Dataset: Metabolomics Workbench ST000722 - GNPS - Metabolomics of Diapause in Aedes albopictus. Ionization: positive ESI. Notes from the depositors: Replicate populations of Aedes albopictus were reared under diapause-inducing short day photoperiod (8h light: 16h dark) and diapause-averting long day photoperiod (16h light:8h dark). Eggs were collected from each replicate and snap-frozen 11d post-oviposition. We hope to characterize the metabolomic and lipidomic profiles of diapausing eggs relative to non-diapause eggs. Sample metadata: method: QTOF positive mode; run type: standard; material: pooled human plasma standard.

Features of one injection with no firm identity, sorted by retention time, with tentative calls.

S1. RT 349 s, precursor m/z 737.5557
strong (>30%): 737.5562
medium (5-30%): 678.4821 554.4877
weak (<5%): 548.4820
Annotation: C40H79N2NaO6P+; most likely C40H79N2O6P as [M+Na]+. No structure assigned. (p = 0.98).
Peak assignments: 554.4877 C35H65NNaO2+; 678.4821 C37H70NNaO6P+ loss of C3H9N; 737.5562 C40H79N2NaO6P+ precursor

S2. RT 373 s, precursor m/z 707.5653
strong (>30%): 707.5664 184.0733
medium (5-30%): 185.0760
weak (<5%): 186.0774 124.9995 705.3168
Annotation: Candidate ion formulas, none certain: C38H80N2O7P+ 0.10.

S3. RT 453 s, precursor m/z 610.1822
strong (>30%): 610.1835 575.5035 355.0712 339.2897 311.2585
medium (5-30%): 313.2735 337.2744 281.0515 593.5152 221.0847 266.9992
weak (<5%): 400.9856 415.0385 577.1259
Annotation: Likely siloxane background ion. (p = 0.95)

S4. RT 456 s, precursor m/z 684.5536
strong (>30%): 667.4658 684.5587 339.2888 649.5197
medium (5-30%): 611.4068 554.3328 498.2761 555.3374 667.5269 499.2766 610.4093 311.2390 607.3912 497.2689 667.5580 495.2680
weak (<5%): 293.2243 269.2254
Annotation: The ion is C43H74NO5+. This scan alone may not settle the call.

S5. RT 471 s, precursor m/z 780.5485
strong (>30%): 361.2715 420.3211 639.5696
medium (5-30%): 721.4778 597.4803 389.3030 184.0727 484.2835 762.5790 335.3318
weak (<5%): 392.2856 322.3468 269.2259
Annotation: Ion formula probably C44H79NO8P+. Likely class: Glycerophospholipids. (p = 0.89).
Structure candidates for C44H78NO8P [M+H]+, most likely first: CCCCCC=CCC=CCC=CCC=CCCCC(=O)OC(COC=CCCCCCCCCC(C)C)COP(=O)(O)OCCNC(=O)CCCCC, p=0.10; none of these, p=0.90
Peak assignments: 184.0727 C5H15NO4P+; 269.2259 C20H29+; 322.3468 C22H44N+; 335.3318 C23H43O+; 361.2715 C23H37O3+; 389.3030 C25H41O3+; 420.3211 C22H47NO4P+; 484.2835 C25H43NO6P+; 639.5696 C43H75O3+; 721.4778 C41H70O8P+ loss of C3H9N

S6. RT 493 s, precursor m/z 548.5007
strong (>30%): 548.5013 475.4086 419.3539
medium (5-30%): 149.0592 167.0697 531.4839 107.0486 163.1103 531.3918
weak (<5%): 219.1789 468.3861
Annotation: Ion formula probably C35H66NO3+. This scan alone may not settle the call. (p = 0.74).
Peak assignments: 107.0486 C7H7O+; 149.0592 C9H9O2+; 167.0697 C9H11O3+; 419.3539 C27H47O3+; 548.5013 C35H66NO3+ precursor

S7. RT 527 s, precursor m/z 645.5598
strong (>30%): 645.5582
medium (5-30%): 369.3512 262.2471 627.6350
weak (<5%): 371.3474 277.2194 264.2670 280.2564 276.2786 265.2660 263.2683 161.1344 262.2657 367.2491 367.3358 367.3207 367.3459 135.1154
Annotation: Likely the lipid CE 18:4 (C45H72O2, [M+H]+).

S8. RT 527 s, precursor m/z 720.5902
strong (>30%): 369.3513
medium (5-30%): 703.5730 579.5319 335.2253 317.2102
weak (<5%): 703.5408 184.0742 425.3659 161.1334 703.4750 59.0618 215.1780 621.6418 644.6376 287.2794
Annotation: [M+NH4]+ of C47H74O4; best candidate, uncertain: CCCCCC(O)C=CC1C(=O)C=CC1CC=CCCCC(=O)OC1CCC2(C)C(=CCC3C2CCC2(C)C(C(C)CCCC(C)C)CCC32)C1. Likely class: Steroids and steroid derivatives. (p = 0.60).
Structure candidates for C47H74O4 [M+NH4]+, most likely first: CCCCCC(O)C=CC1C(=O)C=CC1CC=CCCCC(=O)OC1CCC2(C)C(=CCC3C2CCC2(C)C(C(C)CCCC(C)C)CCC32)C1, p=0.60; none of these, p=0.40
Peak assignments: 184.0742 C12H10NO+; 317.2102 C20H29O3+; 335.2253 C23H29NO+•; 369.3513 C27H45+; 579.5319 C37H71O4+

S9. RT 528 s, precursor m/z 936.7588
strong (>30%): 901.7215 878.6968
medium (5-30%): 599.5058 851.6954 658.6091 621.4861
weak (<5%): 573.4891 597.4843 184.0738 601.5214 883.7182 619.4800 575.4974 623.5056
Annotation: Ion formula probably C59H102NO7+.
Peak assignments: 597.4843 C39H65O4+; 621.4861 C41H65O4+; 878.6968 C56H94O7+•; 901.7215 C59H97O6+ loss of H2O + NH3

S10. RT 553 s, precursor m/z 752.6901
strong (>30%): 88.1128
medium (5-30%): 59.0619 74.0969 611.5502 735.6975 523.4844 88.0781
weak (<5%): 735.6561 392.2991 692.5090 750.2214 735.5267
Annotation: By mass alone: 88.1128 C5H14N+, 74.0969 C4H12N+.

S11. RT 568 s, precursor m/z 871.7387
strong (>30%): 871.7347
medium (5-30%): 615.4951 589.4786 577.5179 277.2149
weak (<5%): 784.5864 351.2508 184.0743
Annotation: Ion formula probably C55H99O7+.
Peak assignments: 277.2149 C18H29O2+; 577.5179 C37H69O4+; 589.4786 C37H65O5+; 615.4951 C39H67O5+; 871.7347 C55H99O7+ precursor

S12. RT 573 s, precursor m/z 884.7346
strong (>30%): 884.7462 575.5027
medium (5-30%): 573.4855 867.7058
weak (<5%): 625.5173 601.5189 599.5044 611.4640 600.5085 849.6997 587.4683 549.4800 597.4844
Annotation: Ion formula probably C55H98NO7+.
Peak assignments: 573.4855 C37H65O4+; 575.5027 C37H67O4+; 599.5044 C39H67O4+; 601.5189 C39H69O4+; 611.4640 C39H63O5+; 625.5173 C41H69O4+; 867.7058 C55H95O7+ loss of NH3

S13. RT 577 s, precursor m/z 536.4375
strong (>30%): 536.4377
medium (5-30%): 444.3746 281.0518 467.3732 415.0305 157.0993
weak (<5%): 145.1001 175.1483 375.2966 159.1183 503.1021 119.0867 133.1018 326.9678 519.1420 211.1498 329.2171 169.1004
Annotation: By mass alone: 169.1004 C13H13+, 145.1001 C11H13+, 133.1018 C10H13+.

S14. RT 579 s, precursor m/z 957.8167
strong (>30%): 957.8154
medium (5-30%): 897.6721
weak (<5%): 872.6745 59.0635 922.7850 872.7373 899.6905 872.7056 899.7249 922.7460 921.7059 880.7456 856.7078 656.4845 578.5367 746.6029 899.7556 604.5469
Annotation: Ion formula probably C59H109N2O7+. This ion alone may not settle the call.

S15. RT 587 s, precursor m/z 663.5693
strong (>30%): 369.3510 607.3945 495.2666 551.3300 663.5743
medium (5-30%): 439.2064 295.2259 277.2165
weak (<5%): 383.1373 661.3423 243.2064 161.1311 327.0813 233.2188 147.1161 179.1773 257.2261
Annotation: C45H75O3+; most likely C45H74O3 as [M+H]+. No structure assigned.

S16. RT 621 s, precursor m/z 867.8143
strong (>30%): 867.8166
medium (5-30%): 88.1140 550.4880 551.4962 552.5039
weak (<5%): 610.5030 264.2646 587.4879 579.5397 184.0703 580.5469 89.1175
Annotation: Ion formula probably C54H108NO6+. The selected precursor is its M+1 isotope peak.

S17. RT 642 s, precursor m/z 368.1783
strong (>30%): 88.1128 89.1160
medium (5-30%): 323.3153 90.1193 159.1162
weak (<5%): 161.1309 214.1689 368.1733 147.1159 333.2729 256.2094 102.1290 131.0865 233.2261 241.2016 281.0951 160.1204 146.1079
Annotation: By mass alone: 159.1162 C12H15+, 88.1128 C5H14N+.

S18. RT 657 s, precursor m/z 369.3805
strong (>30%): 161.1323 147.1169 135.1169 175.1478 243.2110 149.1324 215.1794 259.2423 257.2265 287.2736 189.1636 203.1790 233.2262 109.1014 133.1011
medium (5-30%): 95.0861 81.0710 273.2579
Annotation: By mass alone: 161.1323 C12H17+, 149.1324 C11H17+, 147.1169 C11H15+, 135.1169 C10H15+, 133.1011 C10H13+, 109.1014 C8H13+, 95.0861 C7H11+.

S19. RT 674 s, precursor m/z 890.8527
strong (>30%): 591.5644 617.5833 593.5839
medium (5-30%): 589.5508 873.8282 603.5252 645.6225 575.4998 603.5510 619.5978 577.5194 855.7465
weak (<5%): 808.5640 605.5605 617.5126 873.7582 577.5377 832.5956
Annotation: Ion formula probably C57H112NO5+. This ion alone may not settle the call. (p = 0.57).
Peak assignments: 577.5194 C37H69O4+; 589.5508 C39H73O3+; 593.5839 C39H77O3+; 617.5833 C41H77O3+; 619.5978 C41H79O3+; 873.8282 C57H109O5+ loss of NH3

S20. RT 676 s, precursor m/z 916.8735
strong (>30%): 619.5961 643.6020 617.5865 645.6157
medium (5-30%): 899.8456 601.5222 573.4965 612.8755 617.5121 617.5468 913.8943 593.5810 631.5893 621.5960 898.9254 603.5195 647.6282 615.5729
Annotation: Ion formula probably C59H114NO5+. This scan alone may not settle the call. (p = 0.90).
Peak assignments: 615.5729 C41H75O3+; 617.5468 C40H73O4+; 617.5865 C41H77O3+; 643.6020 C43H79O3+; 645.6157 C43H81O3+; 899.8456 C59H111O5+ loss of NH3

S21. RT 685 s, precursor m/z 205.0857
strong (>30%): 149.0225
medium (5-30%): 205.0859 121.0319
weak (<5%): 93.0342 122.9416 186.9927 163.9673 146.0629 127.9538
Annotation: [M+H-H2O]+ of C12H14O4; probably Monobutyl phthalate, CCCCOC(=O)c1ccccc1C(=O)O or a near isomer. (p = 0.83).
Structure candidates for C12H14O4 [M+H-H2O]+, most likely first: Monobutyl phthalate, CCCCOC(=O)c1ccccc1C(=O)O, p=0.39; none of these, p=0.61
Peak assignments: 93.0342 C6H5O+; 149.0225 C8H5O3+ loss of C4H8; 205.0859 C12H13O3+ precursor

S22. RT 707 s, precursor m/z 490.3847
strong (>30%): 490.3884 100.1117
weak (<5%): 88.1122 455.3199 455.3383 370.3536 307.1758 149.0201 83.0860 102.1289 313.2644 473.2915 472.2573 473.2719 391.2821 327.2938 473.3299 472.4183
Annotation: By mass alone: 100.1117 C6H14N+, 88.1122 C5H14N+, 83.0860 C6H11+.

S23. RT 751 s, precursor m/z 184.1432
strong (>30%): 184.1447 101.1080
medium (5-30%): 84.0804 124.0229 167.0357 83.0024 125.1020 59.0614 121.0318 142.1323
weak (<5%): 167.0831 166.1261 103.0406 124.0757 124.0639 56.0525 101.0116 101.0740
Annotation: Ion formula probably C9H18N3O+. The call may need more than this one scan.
